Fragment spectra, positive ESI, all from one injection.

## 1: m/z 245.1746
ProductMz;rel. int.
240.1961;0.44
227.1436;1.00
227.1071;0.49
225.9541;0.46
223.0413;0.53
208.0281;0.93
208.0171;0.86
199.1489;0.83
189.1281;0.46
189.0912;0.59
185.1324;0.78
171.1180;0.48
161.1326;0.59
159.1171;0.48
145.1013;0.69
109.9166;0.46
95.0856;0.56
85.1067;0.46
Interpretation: Best ion formula, uncertain: C13H25O4+. A better scan would help confirm this. tR 18.9 min.

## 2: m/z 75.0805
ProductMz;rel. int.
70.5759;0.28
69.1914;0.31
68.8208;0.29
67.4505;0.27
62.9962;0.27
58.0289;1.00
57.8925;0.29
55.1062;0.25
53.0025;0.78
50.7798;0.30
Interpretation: Composition C4H11O+; not identified further. A better scan would help confirm this. tR 18.9 min.

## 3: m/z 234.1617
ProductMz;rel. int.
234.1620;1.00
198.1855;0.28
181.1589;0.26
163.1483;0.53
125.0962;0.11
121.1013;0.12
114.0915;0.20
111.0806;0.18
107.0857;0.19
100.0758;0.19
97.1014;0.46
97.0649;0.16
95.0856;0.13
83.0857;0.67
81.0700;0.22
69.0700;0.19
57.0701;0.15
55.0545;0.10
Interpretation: Mass differences fit HCl to 198.1855. Small ions: 163.1483 C12H19+, 125.0962 C8H13O+, 121.1013 C9H13+, 114.0915 C6H12NO+, 111.0806 C7H11O+, 107.0857 C8H11+, 100.0758 C5H10NO+, 97.1014 C7H13+, 97.0649 C6H9O+, 95.0856 C7H11+, 83.0857 C6H11+, 81.0700 C6H9+, 69.0700 C5H9+, 57.0701 C4H9+, 55.0545 C4H7+. tR 18.9 min.

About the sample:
Instrument: Q Exactive HF
Method: LC-HRMS Q Exactive HF, positive mode
Extract: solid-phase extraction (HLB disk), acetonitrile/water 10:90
Material: river surface water
Setting: river, Luxembourg monitoring
Study: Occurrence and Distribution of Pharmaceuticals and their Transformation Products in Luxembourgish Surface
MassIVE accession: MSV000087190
